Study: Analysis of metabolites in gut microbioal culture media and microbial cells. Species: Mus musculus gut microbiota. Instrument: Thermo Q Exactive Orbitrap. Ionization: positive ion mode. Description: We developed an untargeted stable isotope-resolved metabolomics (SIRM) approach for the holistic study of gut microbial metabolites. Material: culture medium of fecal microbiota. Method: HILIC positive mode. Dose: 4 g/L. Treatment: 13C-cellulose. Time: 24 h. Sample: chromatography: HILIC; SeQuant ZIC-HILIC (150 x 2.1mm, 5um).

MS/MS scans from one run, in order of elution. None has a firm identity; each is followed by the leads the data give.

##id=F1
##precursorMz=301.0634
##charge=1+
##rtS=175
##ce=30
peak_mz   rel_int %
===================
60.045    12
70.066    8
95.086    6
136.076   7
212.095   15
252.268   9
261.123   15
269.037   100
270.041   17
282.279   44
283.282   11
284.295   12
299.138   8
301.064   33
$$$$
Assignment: Mass differences fit CH4O to 269.037. Small ions: 95.086 C7H11+, 70.066 C4H8N+, 60.045 C2H6NO+. No formula scored well. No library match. The spectrum may be mixed.

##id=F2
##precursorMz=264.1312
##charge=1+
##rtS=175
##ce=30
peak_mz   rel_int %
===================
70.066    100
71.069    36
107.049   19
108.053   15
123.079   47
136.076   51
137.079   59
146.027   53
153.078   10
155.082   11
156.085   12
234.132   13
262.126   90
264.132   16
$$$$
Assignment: Likely formula C11H19N3O3 ([M+Na]+, ion C11H19N3NaO3+). Likely class: Carboxylic acids and derivatives. Another ion of the same compound would help confirm this.
Peak formulas, by exact mass: m/z 70.066 C4H8N+ | m/z 107.049 C7H7O+ | m/z 108.053 C3H7N3Na+ | m/z 136.076 C8H10NO+ | m/z 153.078 C8H11NO2+• | m/z 155.082 C7H11N2O2+ | m/z 264.132 C11H19N3NaO3+ precursor

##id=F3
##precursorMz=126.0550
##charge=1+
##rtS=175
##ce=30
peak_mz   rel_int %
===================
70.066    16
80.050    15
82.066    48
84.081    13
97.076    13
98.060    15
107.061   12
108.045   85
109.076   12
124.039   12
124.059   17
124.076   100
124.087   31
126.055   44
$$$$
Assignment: Likely formula C6H7NO2 ([M+H]+, ion C6H8NO2+). The spectrum may be mixed.

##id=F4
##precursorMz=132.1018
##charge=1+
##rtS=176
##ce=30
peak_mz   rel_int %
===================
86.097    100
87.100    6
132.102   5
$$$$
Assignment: Likely formula C6H13NO2 ([M+H]+, ion C6H14NO2+). Likely class: Carboxylic acids and derivatives.
Peak formulas, by exact mass: m/z 86.097 C5H12N+ | m/z 132.102 C6H14NO2+ precursor
Possible structures for C6H13NO2 [M+H]+ (probability): 34% Leucine, CC(C)CC(N)C(=O)O | 66% not listed

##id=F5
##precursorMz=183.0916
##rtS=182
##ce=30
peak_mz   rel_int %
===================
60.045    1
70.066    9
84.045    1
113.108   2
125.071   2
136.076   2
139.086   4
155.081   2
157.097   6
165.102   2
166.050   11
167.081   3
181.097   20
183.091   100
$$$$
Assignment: Best ion formula, uncertain: C12H11N2+. The call may need more than this one scan.

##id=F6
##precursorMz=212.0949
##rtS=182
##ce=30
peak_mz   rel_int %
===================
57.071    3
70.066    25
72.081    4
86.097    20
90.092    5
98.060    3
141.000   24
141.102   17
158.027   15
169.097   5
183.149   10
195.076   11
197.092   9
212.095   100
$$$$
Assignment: Best ion formula, uncertain: C7H18NO4S+. The call may need more than this one scan.

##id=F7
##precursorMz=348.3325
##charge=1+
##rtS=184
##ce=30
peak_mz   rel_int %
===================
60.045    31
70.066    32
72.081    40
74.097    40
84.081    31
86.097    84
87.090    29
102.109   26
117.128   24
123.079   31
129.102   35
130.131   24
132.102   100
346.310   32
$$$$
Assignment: Small ions: 117.128 C7H17O+, 86.097 C5H12N+, 84.081 C5H10N+, 74.097 C4H12N+, 72.081 C4H10N+, 70.066 C4H8N+, 60.045 C2H6NO+. No formula scored well. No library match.

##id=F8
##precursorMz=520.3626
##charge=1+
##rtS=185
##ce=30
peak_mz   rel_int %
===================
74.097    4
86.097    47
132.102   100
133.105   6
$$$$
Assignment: Best ion formula, uncertain: C30H50NO6+.
Peak formulas, by exact mass: m/z 86.097 C5H12N+ | m/z 132.102 C6H14NO2+

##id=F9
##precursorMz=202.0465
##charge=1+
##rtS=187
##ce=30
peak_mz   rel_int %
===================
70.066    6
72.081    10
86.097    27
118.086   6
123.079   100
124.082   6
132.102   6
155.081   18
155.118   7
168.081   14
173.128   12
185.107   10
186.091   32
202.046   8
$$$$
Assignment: Small ions: 118.086 C5H12NO2+. No formula scored well. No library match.

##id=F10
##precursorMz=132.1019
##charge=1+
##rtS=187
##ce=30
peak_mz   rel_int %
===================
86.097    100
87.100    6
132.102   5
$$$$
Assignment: Likely formula C6H13NO2 ([M+H]+, ion C6H14NO2+). Likely class: Carboxylic acids and derivatives.
Peak formulas, by exact mass: m/z 86.097 C5H12N+ | m/z 132.102 C6H14NO2+ precursor
Possible structures for C6H13NO2 [M+H]+ (probability): 19% Leucine, CC(C)CC(N)C(=O)O | 9% Isoleucine, CCC(C)C(N)C(=O)O | 72% not listed

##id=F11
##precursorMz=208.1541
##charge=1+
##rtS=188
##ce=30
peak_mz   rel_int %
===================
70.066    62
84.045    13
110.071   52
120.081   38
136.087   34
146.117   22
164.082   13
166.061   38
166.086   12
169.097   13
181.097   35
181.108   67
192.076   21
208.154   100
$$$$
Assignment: Likely formula C9H21NO4 ([M+H]+, ion C9H22NO4+).

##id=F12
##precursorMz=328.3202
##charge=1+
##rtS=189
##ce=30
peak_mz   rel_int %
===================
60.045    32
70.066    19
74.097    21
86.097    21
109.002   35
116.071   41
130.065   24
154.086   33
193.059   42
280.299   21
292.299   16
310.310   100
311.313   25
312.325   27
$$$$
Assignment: Best ion formula, uncertain: C20H42NO2+.
Peak formulas, by exact mass: m/z 60.045 C2H6NO+ | m/z 70.066 C4H8N+ | m/z 74.097 C4H12N+ | m/z 86.097 C5H12N+ | m/z 116.071 C5H10NO2+ | m/z 280.299 C19H38N+ | m/z 292.299 C20H38N+ | m/z 310.310 C20H40NO+

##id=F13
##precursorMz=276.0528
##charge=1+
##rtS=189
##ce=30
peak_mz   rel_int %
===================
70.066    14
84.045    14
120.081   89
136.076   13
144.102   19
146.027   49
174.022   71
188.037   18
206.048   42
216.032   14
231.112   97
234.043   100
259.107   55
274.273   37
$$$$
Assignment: Mass differences fit C2H2O to 234.043. Small ions: 120.081 C8H10N+, 84.045 C4H6NO+, 70.066 C4H8N+. No formula scored well. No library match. The spectrum may be mixed.

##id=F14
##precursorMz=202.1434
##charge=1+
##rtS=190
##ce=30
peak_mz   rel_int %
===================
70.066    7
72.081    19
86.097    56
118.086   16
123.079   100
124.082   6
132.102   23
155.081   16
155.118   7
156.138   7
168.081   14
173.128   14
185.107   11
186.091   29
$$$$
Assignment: Likely formula C10H19NO3 ([M+H]+, ion C10H20NO3+). The spectrum may be mixed.

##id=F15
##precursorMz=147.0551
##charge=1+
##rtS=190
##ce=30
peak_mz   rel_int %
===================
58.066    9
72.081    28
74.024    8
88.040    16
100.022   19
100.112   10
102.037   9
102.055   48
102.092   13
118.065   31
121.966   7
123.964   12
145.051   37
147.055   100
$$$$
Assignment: Small ions: 74.024 C2H4NO2+, 72.081 C4H10N+. No formula scored well. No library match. The spectrum may be mixed.

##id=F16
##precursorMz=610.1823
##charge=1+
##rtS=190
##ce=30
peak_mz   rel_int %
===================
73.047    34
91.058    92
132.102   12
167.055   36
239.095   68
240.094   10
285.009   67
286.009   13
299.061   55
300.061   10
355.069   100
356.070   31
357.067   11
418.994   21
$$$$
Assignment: Reads as siloxane background ion.

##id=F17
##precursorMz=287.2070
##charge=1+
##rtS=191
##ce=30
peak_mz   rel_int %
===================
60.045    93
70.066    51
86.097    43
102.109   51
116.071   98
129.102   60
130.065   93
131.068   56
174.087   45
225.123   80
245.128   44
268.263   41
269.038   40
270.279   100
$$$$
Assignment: Small ions: 174.087 C6H12N3O3+, 116.071 C5H10NO2+, 86.097 C5H12N+, 70.066 C4H8N+, 60.045 C2H6NO+. No formula scored well. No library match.

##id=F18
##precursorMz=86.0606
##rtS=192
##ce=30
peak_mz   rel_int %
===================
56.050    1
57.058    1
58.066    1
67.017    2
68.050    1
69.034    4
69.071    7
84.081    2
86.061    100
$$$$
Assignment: Likely formula C4H7NO ([M+H]+, ion C4H8NO+). The spectrum may be mixed.

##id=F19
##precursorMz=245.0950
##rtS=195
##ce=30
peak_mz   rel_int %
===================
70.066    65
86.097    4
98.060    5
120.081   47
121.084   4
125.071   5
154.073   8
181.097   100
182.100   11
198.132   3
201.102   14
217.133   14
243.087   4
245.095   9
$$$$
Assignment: [M+H]+ of C10H16N2O3S; a weak lead is Cyclo(L-Pro-OMet), C[S+]([O-])CCC1NC(=O)C2CCCN2C1=O or something close to it. Likely class: Carboxylic acids and derivatives. The spectrum may be mixed.
Peak formulas, by exact mass: m/z 70.066 C4H8N+ | m/z 98.060 C5H8NO+ | m/z 120.081 C8H10N+ | m/z 125.071 C6H9N2O+ | m/z 181.097 C9H13N2O2+ | m/z 245.095 C10H17N2O3S+ precursor
Possible structures for C10H16N2O3S [M+H]+ (probability): 54% Cyclo(L-Pro-OMet), C[S+]([O-])CCC1NC(=O)C2CCCN2C1=O | 46% not listed

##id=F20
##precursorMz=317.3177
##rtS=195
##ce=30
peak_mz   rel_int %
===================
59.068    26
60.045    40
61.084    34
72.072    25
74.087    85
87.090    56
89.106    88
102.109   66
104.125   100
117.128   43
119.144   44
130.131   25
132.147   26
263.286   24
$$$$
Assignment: Mass differences fit 3 H2O to 263.286. Small ions: 117.128 C7H17O+, 60.045 C2H6NO+. No formula scored well. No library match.

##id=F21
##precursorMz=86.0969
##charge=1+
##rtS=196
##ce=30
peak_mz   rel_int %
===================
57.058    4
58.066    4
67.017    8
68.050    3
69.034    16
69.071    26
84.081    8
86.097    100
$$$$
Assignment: Best ion formula, uncertain: C5H12N+.

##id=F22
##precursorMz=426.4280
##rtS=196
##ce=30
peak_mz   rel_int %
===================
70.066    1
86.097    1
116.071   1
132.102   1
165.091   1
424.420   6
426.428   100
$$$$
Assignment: Small ions: 116.071 C5H10NO2+, 86.097 C5H12N+, 70.066 C4H8N+. No formula scored well. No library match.

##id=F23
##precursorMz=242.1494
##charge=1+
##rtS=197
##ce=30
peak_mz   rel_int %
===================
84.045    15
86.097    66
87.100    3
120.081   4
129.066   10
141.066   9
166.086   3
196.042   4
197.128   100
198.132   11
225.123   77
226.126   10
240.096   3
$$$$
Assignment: [M+H]+ of C11H19N3O3; a weak lead is CC(C)CC1NC(=O)C(CCC(N)=O)NC1=O or something close to it. Likely class: Carboxylic acids and derivatives.
Peak formulas, by exact mass: m/z 84.045 C4H6NO+ | m/z 86.097 C5H12N+ | m/z 120.081 C8H10N+ | m/z 129.066 C5H9N2O2+ | m/z 141.066 C6H9N2O2+ | m/z 197.128 C10H17N2O2+ | m/z 225.123 C11H17N2O3+
Possible structures for C11H19N3O3 [M+H]+ (probability): 62% CC(C)CC1NC(=O)C(CCC(N)=O)NC1=O | 3% 3-(5-butan-2-yl-3,6-dioxopiperazin-2-yl)propanamide, CCC(C)C1NC(=O)C(CCC(N)=O)NC1=O (in silico) | 35% not listed

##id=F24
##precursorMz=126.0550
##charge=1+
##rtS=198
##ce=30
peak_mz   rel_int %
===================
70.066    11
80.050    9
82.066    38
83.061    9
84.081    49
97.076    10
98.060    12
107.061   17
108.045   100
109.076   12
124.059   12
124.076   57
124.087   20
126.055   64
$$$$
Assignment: Likely formula C6H7NO2 ([M+H]+, ion C6H8NO2+).

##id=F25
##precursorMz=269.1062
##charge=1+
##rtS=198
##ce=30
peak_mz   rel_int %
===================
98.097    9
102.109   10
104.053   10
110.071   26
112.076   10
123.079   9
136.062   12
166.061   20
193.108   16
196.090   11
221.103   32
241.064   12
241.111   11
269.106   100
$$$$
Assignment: Mass differences fit CO to 241.111, CH4S to 221.103. Ranked ion formulas (unconfirmed): C11H17N4O2S+ (69% of fragment height). The first would be C11H16N4O2S as [M+H]+. Under C11H17N4O2S+: fragment formulas: 241.111 C10H17N4OS+, 221.103 C10H13N4O2+, 196.090 C9H14N3S+, 193.108 C9H13N4O+, 166.061 C7H8N3O2+, 112.076 C6H10NO+, 110.071 C5H8N3+, 104.053 C4H10NS+, 98.097 C6H12N+. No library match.

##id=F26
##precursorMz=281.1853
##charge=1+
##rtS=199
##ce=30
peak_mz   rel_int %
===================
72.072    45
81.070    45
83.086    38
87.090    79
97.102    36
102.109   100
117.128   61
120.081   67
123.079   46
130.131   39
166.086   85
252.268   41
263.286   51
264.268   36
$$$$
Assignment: Best ion formula, uncertain: C15H25N2O3+. The call may need more than this one scan. The spectrum may be mixed.
Peak formulas, by exact mass: m/z 81.070 C6H9+ | m/z 83.086 C6H11+ | m/z 97.102 C7H13+ | m/z 117.128 C7H17O+ | m/z 120.081 C8H10N+ | m/z 166.086 C9H12NO2+

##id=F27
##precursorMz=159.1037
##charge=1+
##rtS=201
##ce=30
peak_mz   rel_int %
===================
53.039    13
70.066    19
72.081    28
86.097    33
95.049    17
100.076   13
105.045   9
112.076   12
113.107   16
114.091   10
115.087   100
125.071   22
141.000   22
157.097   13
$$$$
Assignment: Small ions: 53.039 C4H5+. No formula scored well. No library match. The spectrum may be mixed.

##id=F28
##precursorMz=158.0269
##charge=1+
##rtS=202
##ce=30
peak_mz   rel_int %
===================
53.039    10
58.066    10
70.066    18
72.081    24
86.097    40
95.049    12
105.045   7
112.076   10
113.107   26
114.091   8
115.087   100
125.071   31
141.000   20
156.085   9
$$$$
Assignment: Best ion formula, uncertain: C6H8NO2S+. Much of the strong signal is not assigned to this ion. The spectrum may be mixed.

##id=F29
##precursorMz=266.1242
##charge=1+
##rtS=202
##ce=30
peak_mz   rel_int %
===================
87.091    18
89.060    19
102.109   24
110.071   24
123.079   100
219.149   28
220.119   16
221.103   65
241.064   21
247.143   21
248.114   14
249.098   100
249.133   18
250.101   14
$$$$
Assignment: Best ion formula, uncertain: C11H16N5O3+.
Peak formulas, by exact mass: m/z 110.071 C5H8N3+ | m/z 123.079 C6H9N3+• | m/z 220.119 C10H14N5O+ | m/z 221.103 C10H13N4O2+ | m/z 248.114 C11H14N5O2+ | m/z 249.098 C11H13N4O3+
